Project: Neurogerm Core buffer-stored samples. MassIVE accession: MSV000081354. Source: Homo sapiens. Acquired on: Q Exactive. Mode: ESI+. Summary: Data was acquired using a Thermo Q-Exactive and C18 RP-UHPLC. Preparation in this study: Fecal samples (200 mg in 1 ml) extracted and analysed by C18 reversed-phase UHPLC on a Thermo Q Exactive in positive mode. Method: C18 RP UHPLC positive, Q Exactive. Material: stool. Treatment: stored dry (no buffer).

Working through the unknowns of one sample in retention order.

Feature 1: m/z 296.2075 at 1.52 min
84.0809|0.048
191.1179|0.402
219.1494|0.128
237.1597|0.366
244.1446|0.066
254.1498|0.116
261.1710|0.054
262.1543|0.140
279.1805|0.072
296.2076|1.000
Neutral losses: NH3 to 279.1805, H2O + NH3 to 261.1710. Low-mass fragments fit 84.0809 C5H10N+.

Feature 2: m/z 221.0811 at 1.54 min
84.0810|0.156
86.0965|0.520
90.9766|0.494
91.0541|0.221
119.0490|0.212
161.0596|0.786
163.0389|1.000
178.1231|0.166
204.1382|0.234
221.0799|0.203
Neutral losses: C2H4O2 to 161.0596. Low-mass fragments fit 91.0541 C7H7+, 86.0965 C5H12N+, 84.0810 C5H10N+. Possible markers: 91.0541 (benzyl or tropylium), 86.0965 (leucine or isoleucine immonium), 84.0810 (lysine or pipecolate immonium).

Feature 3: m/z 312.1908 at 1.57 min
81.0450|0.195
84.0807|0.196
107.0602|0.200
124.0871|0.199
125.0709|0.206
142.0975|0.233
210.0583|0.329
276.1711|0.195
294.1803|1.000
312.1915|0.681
Fragments: 294.1803 C15H24N3O3+, 142.0975 C6H12N3O+. Ion C15H26N3O4+, likely [M+H]+ of C15H25N3O4; structure open. (p = 0.86).
Possible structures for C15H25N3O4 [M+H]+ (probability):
  O=C(O)CCCCCCCC(=O)NC(CO)Cc1cnc[nH]1 (in silico), p=0.22
  not listed, p=0.78

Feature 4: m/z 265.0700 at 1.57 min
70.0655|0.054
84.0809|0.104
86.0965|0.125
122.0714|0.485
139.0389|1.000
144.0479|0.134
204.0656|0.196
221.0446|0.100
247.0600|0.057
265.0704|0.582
Low-mass fragments fit 86.0965 C5H12N+, 84.0809 C5H10N+, 70.0655 C4H8N+.

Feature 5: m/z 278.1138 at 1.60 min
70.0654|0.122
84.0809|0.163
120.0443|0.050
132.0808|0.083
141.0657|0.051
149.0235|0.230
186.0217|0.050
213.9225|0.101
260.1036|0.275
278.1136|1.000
Tentative composition C13H16N3O4+. (p = 0.59)

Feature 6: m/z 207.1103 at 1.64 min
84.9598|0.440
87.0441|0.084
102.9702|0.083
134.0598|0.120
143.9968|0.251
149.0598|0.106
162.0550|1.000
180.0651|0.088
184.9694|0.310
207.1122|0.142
Ion formula C9H16N2NaO2+; adduct and structure open. This ion alone may not settle the call. Some main peaks are unassigned, so the spectrum may be mixed.

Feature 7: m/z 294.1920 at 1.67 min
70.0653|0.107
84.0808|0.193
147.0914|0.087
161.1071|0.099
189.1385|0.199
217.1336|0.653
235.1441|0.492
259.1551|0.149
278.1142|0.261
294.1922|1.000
Neutral losses: H2O + NH3 to 259.1551. Low-mass fragments fit 161.1071 C10H13N2+, 84.0808 C5H10N+, 70.0653 C4H8N+. Possible markers: 84.0808 (lysine or pipecolate immonium), 70.0653 (proline immonium).

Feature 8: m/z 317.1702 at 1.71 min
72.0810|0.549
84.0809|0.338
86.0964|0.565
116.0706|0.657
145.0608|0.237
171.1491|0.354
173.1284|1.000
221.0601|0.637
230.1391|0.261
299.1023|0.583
Fragment formulas: 173.1284 C8H17N2O2+, 116.0706 C5H10NO2+, 86.0964 C5H12N+, 72.0810 C4H10N+. Tentative composition C14H25N2O6+. (p = 0.82)

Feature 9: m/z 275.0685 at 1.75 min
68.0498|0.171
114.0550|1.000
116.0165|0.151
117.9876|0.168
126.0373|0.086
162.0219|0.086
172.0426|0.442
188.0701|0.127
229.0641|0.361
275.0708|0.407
Fragments: 229.0641 C9H13N2O3S+, 172.0426 C7H10NO2S+, 126.0373 C6H8NS+, 116.0165 C4H6NOS+, 114.0550 C5H8NO2+, 68.0498 C4H6N+. Ion C10H15N2O5S+, likely [M+H]+ of C10H14N2O5S; structure open. (p = 0.80)

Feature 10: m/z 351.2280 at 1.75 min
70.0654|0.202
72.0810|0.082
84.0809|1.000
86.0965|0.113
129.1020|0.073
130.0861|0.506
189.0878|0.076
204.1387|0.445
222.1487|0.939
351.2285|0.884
Tentative formulas, best first: C19H31N2O4+ 0.86. The first would be C19H30N2O4 as [M+H]+. If C19H31N2O4+: fragments: 222.1487 C13H20NO2+, 84.0809 C5H10N+.

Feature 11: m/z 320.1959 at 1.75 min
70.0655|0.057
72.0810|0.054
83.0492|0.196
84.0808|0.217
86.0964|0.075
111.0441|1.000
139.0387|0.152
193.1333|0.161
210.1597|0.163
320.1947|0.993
Tentative composition C15H27N3NaO3+. This ion alone may not settle the call. (p = 0.67)

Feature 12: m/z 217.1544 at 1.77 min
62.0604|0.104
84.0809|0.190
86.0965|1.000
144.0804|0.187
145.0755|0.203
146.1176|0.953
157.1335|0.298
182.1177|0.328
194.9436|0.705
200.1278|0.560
Assigned ions: 200.1278 C10H18NO3+, 182.1177 C10H16NO2+, 157.1335 C8H17N2O+, 146.1176 C7H16NO2+, 86.0965 C5H12N+, 84.0809 C5H10N+. Ion C10H21N2O3+, likely [M+H]+ of C10H20N2O3; structure open. Class: Carboxylic acids and derivatives. (p = 0.88)

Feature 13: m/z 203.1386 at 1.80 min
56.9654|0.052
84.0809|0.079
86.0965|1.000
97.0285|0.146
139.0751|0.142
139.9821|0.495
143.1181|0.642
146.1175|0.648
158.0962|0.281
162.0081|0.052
Fragments: 146.1175 C7H16NO2+, 143.1181 C7H15N2O+, 139.0751 C8H11O2+, 97.0285 C5H5O2+, 86.0965 C5H12N+, 84.0809 C5H10N+. Ion C9H19N2O3+, likely [M+H]+ of C9H18N2O3; structure open. (p = 0.88)

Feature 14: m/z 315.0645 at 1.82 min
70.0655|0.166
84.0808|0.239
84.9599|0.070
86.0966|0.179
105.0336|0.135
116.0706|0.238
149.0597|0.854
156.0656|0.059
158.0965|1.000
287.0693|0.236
Tentative formulas, best first: C12H15N2O6S+ 0.62; C15H12ClN4O2+ 0.13. The first would be C12H14N2O6S as [M+H]+. If C12H15N2O6S+: fragments: 158.0965 C11H12N+, 149.0597 C9H9O2+, 116.0706 C5H10NO2+, 84.0808 C5H10N+. Neutral losses: CO to 287.0693.

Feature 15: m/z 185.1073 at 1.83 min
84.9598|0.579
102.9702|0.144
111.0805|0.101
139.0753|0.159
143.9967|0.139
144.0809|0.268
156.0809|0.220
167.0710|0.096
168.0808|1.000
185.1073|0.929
Tentative composition C12H13N2+. May be an in-source fragment. (p = 0.64)
